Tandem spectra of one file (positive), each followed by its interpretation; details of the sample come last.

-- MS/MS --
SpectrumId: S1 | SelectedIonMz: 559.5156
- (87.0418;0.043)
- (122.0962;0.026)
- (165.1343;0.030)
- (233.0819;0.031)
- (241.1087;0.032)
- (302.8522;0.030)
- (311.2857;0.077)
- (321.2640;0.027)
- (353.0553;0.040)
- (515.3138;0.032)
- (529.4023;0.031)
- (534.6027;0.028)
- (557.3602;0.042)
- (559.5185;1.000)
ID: Best ion formula, uncertain: C34H68N2NaO2+. Another ion of the same compound would help confirm this. Observed at 10.4 min.

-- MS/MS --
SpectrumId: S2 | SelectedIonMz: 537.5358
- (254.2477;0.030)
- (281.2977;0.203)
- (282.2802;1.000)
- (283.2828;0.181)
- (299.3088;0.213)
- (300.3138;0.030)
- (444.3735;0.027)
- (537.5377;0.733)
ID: Tentatively N-[2-(hexadecanoylamino)ethyl]hexadecanamide, CCCCCCCCCCCCCCCC(=O)NCCNC(=O)CCCCCCCCCCCCCCC or a related isomer (C34H68N2O2, [M+H]+). Class: Fatty Acyls. This scan alone may not settle the call. Estimated probability 0.59. Observed at 10.4 min.
Peak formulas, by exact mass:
282.2802 = C18H36NO+
537.5377 = precursor
Ranked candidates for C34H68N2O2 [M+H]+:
0.59 N-[2-(hexadecanoylamino)ethyl]hexadecanamide, CCCCCCCCCCCCCCCC(=O)NCCNC(=O)CCCCCCCCCCCCCCC
0.41 not listed

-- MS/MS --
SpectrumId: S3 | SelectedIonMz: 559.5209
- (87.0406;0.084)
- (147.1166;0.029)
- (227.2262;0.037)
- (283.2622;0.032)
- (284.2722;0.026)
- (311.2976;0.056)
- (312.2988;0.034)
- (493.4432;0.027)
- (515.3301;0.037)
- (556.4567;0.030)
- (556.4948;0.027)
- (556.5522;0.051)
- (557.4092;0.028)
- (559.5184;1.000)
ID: Best ion formula, uncertain: C34H68N2NaO2+. Another ion of the same compound would help confirm this. Observed at 10.4 min.

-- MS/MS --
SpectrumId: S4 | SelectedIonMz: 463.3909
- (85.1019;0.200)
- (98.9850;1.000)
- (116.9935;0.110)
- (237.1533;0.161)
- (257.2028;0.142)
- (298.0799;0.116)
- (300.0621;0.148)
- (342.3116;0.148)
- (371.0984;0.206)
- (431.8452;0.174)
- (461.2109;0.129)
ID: Best ion formula, uncertain: C26H56O4P+. Observed at 10.5 min.

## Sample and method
Organism or sample type: Homo sapiens
Mass spectrometer: maXis
Study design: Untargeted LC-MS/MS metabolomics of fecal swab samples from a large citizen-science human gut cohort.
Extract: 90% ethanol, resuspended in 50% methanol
Material: feces
Study: AmericanGut3K dataset
